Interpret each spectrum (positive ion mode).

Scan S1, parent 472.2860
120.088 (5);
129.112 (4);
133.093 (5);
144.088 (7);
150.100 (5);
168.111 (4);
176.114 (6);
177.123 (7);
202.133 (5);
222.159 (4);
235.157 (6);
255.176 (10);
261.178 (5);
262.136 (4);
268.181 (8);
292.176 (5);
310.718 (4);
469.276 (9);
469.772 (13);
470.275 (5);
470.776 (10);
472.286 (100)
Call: Fragments with one fitting formula: 129.112 C5H13N4+. tR 4.8 min.

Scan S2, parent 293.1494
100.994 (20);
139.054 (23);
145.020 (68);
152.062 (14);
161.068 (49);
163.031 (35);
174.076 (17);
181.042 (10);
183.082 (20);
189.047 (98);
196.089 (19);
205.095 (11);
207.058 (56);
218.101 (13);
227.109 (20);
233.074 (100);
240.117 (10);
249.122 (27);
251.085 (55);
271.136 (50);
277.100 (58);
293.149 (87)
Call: Reads as calcium adduct ion (CaC15H25O3+). tR 4.0 min.

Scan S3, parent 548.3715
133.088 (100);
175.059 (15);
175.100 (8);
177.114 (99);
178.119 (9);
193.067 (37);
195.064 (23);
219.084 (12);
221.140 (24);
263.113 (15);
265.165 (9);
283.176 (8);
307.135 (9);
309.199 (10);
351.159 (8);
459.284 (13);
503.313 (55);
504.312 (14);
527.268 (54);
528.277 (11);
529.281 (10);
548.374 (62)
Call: Precursor loses C2H7N to 503.313. Candidate ion formulas, none certain: C28H55NO7P+ (79% of fragment height). tR 3.8 min.

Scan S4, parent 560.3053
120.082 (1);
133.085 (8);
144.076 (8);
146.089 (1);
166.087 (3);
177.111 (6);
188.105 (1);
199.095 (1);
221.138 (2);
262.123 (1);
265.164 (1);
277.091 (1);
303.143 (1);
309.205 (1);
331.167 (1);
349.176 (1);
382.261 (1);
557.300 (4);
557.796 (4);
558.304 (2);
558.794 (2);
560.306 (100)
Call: Candidate ion formulas, none certain: C27H46NO11+ (70% of fragment height). tR 5.1 min.

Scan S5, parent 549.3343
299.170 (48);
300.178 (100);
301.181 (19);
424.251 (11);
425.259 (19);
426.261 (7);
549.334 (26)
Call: Best ion formula, uncertain: C32H43N4O4+. What was isolated is the M+2 isotope of that ion. tR 6.0 min.

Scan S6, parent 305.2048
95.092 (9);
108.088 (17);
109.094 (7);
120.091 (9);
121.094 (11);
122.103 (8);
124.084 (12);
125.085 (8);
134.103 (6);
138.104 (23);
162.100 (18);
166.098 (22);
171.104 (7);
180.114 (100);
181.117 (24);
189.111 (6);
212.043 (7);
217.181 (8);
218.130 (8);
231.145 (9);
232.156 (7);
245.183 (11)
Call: Precursor loses C2H4O2 to 245.183. Candidate ion formulas, none certain: C14H29N2O5+ (70% of fragment height). tR 4.8 min.

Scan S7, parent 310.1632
73.981 (11);
110.070 (12);
120.082 (11) C8H10N+;
124.972 (13);
138.057 (13) C7H8NO2+;
147.044 (13) C9H7O2+;
149.106 (18);
151.042 (12);
156.099 (12);
175.041 (42);
187.114 (12) C13H15O+;
201.117 (15);
207.065 (28) C11H11O4+;
208.069 (11);
211.157 (12);
223.016 (12);
223.061 (13) C11H11O5+ (C5H13N lost);
235.062 (11);
236.073 (17);
246.150 (14) C15H20NO2+ (CH2O2 + H2O lost);
251.091 (100) C13H15O5+ (C3H9N lost);
252.098 (20)
Call: [M]+ of C16H24NO5; best candidate, uncertain: Sinapine, COc1cc(C=CC(=O)OCC[N+](C)(C)C)cc(OC)c1O. Class: Cinnamic acids and derivatives. tR 3.1 min.
Ranked candidates for C16H24NO5 [M]+: Sinapine, COc1cc(C=CC(=O)OCC[N+](C)(C)C)cc(OC)c1O, p=0.58; COc1cc(C=CC(=O)OCC[N+](C)(C)C)c(OC)cc1O, p=0.26; none of these, p=0.16

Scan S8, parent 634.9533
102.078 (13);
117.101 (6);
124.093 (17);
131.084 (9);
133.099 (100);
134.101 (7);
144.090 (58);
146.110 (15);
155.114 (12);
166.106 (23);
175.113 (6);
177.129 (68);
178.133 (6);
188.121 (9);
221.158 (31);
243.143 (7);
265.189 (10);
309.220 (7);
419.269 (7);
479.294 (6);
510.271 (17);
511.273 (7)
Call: Fragments with one fitting formula: 117.101 C5H13N2O+. tR 5.3 min.

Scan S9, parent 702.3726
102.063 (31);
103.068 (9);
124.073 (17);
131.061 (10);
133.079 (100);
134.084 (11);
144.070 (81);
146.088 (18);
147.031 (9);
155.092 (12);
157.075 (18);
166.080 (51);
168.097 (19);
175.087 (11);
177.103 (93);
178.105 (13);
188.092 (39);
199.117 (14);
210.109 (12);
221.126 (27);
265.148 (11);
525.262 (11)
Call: Unknown. tR 6.0 min.

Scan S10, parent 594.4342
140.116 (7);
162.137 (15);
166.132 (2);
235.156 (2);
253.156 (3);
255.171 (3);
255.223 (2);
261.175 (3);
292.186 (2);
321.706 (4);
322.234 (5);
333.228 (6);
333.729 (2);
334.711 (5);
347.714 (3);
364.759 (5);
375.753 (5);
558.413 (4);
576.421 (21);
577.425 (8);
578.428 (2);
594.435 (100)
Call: Precursor loses H2O to 576.421, 2 H2O to 558.413. tR 4.7 min.

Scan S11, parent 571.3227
102.065 (17) C3H8N3O+;
124.078 (33);
133.083 (100);
138.032 (19);
144.075 (36);
146.089 (37);
155.099 (23);
166.088 (24) C9H12NO2+;
168.102 (16);
174.070 (17);
177.109 (32);
182.061 (20) C12H8NO+;
188.102 (19);
218.096 (22);
221.131 (31);
232.125 (22) C7H19N3NaO4+;
265.159 (20);
321.153 (28);
322.165 (18);
437.229 (19) C26H30N4NaO+;
569.299 (17);
571.320 (21) C32H44N4NaO4+ precursor
Call: Best ion formula, uncertain: C32H44N4NaO4+. Another ion of the same compound would help confirm this. tR 6.1 min.

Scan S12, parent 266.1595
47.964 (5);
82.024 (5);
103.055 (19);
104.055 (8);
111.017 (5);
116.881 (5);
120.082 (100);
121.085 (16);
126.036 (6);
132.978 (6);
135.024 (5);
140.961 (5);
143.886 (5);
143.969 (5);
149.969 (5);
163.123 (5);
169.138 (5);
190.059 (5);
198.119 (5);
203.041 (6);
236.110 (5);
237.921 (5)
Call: Candidate ion formulas, none certain: C11H24NO6+ (48% of fragment height). tR 1.8 min.

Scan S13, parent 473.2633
103.040 (15) C4H7O3+;
117.093 (4);
131.071 (7) C6H11O3+;
133.087 (100) C6H13O3+;
156.012 (5);
175.098 (7) C8H15O4+;
177.114 (57) C8H17O4+;
221.141 (19) C10H21O5+;
239.151 (5) C10H23O6+;
283.178 (5) C12H27O7+;
309.189 (4) C14H29O7+;
371.225 (3);
415.253 (5) C18H39O10+ (C2H2O2 lost);
459.283 (26)
Call: Best ion formula, uncertain: C20H41O12+. A better scan would help confirm this. tR 3.7 min.

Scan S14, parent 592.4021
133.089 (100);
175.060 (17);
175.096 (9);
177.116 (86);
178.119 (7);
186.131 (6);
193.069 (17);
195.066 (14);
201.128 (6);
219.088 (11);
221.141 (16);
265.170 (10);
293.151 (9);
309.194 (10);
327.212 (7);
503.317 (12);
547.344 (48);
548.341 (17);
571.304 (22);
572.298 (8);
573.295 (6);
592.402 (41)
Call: Precursor loses C2H7N to 547.344. Candidate ion formulas, none certain: C30H58NO10+ (82% of fragment height). tR 4.0 min.

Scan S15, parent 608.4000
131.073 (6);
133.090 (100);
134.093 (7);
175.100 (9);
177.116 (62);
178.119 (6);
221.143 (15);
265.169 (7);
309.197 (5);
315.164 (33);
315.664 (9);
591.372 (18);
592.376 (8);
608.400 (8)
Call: Precursor loses NH3 to 591.372. tR 4.1 min.

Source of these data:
Sample origin: Homo sapiens
Acquired on: maXis
Study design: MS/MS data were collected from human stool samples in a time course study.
Method: maXis instrument, MS/MS
Material: stool
Study: Human Stool Study from Human Stool
